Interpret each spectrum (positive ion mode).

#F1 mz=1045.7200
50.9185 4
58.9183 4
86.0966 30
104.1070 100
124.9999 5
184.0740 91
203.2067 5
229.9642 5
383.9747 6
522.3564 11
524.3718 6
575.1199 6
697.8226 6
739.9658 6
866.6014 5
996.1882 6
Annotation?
Small ions: 104.1070 C5H14NO+, 86.0966 C5H12N+. No formula scored well. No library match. RT 6.8 min.

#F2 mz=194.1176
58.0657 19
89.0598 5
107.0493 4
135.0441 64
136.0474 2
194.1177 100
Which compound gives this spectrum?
Tentatively (4-carboxyphenyl)methyl-trimethylazanium, C[N+](C)(C)Cc1ccc(C(=O)O)cc1 (C11H16NO2, [M]+). RT 6.8 min.
Peak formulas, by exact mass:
  58.0657 C3H8N+
  107.0493 C7H7O+ loss of C4H9NO
  135.0441 C8H7O2+ loss of C3H9N
  194.1177 C11H16NO2+ precursor
Possible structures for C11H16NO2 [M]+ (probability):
  (4-carboxyphenyl)methyl-trimethylazanium, C[N+](C)(C)Cc1ccc(C(=O)O)cc1, p=0.58
  (3-carboxyphenyl)methyl-trimethylazanium, C[N+](C)(C)Cc1cccc(C(=O)O)c1, p=0.06
  none of these, p=0.36

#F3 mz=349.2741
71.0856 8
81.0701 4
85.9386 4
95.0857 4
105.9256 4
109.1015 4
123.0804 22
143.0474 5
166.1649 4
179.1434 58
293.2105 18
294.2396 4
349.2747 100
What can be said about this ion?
Ion C22H37O3+, likely [M+H]+ of C22H36O3; structure open. RT 6.8 min.
Peak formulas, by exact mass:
  71.0856 C5H11+
  81.0701 C6H9+
  95.0857 C7H11+
  109.1015 C8H13+
  123.0804 C8H11O+
  179.1434 C12H19O+
  293.2105 C18H29O3+ loss of C4H8
  349.2747 C22H37O3+ precursor
Possible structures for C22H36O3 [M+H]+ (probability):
  12,15-Epoxy-13,14-dimethyleicosa-10,12,14-trienoic acid, CCCCCc1oc(C=CCCCCCCCCC(=O)O)c(C)c1C, p=0.38
  none of these, p=0.62

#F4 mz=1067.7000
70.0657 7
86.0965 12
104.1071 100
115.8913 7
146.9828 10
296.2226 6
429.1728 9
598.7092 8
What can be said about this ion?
A weak lead: LPE 22:2, C27H52NO7P, [2M+H]+. This ion alone may not settle the call. RT 6.9 min.
Peak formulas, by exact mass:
  70.0657 C4H8N+
  86.0965 C5H12N+
  104.1071 C5H14NO+
  296.2226 C17H30NO3+

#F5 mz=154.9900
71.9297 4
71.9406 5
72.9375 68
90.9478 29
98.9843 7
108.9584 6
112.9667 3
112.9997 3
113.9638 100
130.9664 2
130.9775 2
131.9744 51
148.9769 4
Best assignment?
Likely inorganic or metal-containing ion. RT 6.9 min.

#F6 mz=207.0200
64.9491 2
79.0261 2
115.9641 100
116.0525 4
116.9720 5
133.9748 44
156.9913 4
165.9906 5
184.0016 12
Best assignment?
Likely inorganic or metal-containing ion. This scan alone may not settle the call. RT 6.9 min.

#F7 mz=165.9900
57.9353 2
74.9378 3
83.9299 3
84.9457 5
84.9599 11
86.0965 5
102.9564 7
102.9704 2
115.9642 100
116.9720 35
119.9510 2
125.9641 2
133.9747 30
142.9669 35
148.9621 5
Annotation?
Likely inorganic or metal-containing ion. RT 6.9 min.

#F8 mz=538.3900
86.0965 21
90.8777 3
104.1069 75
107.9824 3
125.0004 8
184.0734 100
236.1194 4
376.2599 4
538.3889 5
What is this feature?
A weak lead: LPC 19:0, C27H56NO7P, [M+H]+. RT 6.9 min.
Peak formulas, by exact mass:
  86.0965 C5H12N+
  104.1069 C5H14NO+
  125.0004 C2H6O4P+
  184.0734 C5H15NO4P+
  538.3889 C27H57NO7P+ precursor

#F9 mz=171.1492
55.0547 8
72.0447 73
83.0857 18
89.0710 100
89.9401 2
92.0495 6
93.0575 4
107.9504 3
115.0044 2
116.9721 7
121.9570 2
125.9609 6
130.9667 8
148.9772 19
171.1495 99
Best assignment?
Tentatively 3-Cyclohexyl-1,1-dimethylurea, CN(C)C(=O)NC1CCCCC1 (C9H18N2O, [M+H]+). RT 7.0 min.
Peak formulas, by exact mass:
  55.0547 C4H7+
  72.0447 C3H6NO+ loss of C6H13N
  83.0857 C6H11+ loss of C3H8N2O
  89.0710 C3H9N2O+ loss of C6H10
  92.0495 C6H6N+ loss of C3H13NO
  171.1495 C9H19N2O+ precursor
Possible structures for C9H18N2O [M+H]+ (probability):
  3-Cyclohexyl-1,1-dimethylurea, CN(C)C(=O)NC1CCCCC1, p=0.58
  none of these, p=0.42

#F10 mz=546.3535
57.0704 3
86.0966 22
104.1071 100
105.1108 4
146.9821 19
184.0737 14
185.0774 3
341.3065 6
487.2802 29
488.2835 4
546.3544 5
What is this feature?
Ion C26H54NNaO7P+, likely [M+Na]+ of C26H54NO7P; structure open. Likely class: Glycerophospholipids. RT 7.0 min.
Peak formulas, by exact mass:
  86.0966 C5H12N+
  104.1071 C5H14NO+
  146.9821 C2H5NaO4P+
  341.3065 C21H41O3+
  487.2802 C23H45NaO7P+ loss of C3H9N
  546.3544 C26H54NNaO7P+ precursor

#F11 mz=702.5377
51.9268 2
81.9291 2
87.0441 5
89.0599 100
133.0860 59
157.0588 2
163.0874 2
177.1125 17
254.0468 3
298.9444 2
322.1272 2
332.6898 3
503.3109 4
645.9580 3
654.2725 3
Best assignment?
Tentative composition C35H76NO12+. RT 7.1 min.
Peak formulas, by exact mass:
  87.0441 C4H7O2+
  89.0599 C4H9O2+
  133.0860 C6H13O3+
  177.1125 C8H17O4+
Possible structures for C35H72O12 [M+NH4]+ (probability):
  CCCCCCCCCCCCCOCCOCCOCCOCCOCCOCCOCCOCCOCCOCCOCCO, p=0.41
  none of these, p=0.59

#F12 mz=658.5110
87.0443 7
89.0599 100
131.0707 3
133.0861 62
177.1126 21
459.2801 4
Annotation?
Ion C33H72NO11+, likely [M+NH4]+ of C33H68O11; structure open. Likely class: Organooxygen compounds. RT 7.1 min.
Peak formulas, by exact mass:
  87.0443 C4H7O2+
  89.0599 C4H9O2+
  133.0861 C6H13O3+
  177.1126 C8H17O4+
Possible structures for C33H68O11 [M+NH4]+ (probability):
  C13-Alcohol-10-ethoxylate, CCCCCCCCCCCCCOCCOCCOCCOCCOCCOCCOCCOCCOCCOCCO, p=0.23
  CCCCCCCCCCCC(C)OCCOCCOCCOCCOCCOCCOCCOCCOCCOCCO, p=0.20
  CC(C)CCCCCCCCCCOCCOCCOCCOCCOCCOCCOCCOCCOCCOCCO, p=0.05
  none of these, p=0.52

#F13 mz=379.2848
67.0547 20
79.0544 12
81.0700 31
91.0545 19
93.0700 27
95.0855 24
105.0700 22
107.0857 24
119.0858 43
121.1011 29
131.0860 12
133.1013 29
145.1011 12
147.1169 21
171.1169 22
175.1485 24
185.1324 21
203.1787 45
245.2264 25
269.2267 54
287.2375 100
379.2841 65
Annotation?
Ion C23H39O4+, likely [M+H]+ of C23H38O4; structure open. Likely class: Glycerolipids. RT 7.1 min.
Peak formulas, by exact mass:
  67.0547 C5H7+
  79.0544 C6H7+
  81.0700 C6H9+
  91.0545 C7H7+
  93.0700 C7H9+
  95.0855 C7H11+
  105.0700 C8H9+
  107.0857 C8H11+
  119.0858 C9H11+
  121.1011 C9H13+
  131.0860 C10H11+
  133.1013 C10H13+
  145.1011 C11H13+
  147.1169 C11H15+
  171.1169 C13H15+
  175.1485 C13H19+
  185.1324 C14H17+
  203.1787 C15H23+
  245.2264 C18H29+
  269.2267 C20H29+
  287.2375 C20H31O+ loss of C3H8O3
  379.2841 C23H39O4+ precursor

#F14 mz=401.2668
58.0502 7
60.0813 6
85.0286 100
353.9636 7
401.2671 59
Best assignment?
A weak lead: MG 20:4, C23H38O4, [M+Na]+. This ion alone may not settle the call. RT 7.1 min.
Peak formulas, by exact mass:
  85.0286 C4H5O2+
  401.2671 C23H38NaO4+ precursor

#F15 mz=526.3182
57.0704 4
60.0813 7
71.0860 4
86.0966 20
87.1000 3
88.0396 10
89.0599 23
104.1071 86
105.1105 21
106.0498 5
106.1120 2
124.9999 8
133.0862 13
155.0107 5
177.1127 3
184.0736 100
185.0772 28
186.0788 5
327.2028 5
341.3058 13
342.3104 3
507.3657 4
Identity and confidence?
Small ions: 133.0862 C6H13O3+, 104.1071 C5H14NO+, 89.0599 C4H9O2+, 88.0396 C3H6NO2+, 86.0966 C5H12N+, 60.0813 C3H10N+. No formula scored well. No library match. RT 7.1 min.

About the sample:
Organism or sample type: Mus musculus
Mass spectrometer: Q Exactive
Extract: methanol-water (1:1)
Material: duodenum
Method: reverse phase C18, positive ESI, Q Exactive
Dataset: ABX 3D Mouse Plates 1-16
